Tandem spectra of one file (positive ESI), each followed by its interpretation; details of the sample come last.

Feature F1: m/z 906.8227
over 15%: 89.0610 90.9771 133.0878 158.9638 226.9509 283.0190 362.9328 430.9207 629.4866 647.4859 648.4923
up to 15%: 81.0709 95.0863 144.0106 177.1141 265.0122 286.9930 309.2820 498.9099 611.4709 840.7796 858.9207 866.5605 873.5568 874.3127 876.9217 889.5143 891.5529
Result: Small ions: 95.0863 C7H11+. Eluted at 7.8 min.

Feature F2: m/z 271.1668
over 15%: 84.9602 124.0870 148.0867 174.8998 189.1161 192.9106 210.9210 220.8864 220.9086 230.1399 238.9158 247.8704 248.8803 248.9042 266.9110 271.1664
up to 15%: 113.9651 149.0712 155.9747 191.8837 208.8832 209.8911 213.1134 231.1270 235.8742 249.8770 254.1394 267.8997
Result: Ion formula probably C14H19N6+. Another ion of the same compound would help confirm this. Much of the strong signal is not assigned to this ion. Eluted at 7.8 min.

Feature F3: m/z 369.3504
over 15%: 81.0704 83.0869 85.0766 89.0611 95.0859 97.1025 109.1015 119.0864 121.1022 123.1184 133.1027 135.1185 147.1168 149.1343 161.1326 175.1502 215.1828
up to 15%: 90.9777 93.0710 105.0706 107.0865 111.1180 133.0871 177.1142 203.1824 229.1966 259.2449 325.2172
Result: The ion is C27H45+. A better scan would help confirm this. Eluted at 7.5 min.

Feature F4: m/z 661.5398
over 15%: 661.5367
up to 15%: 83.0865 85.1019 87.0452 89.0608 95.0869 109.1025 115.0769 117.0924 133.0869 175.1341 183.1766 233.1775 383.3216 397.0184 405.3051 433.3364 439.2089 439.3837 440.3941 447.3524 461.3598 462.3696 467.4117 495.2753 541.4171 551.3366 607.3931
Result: Ion formula probably C39H74NaO6+. A better scan would help confirm this. Eluted at 7.6 min.

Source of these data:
Source given for the study: environmental samples
Acquired on: Q Exactive
Setting: roommates apartment
Material: surface swab
Extract: 50% ethanol swab
Study: MS Human Habitat Group 4
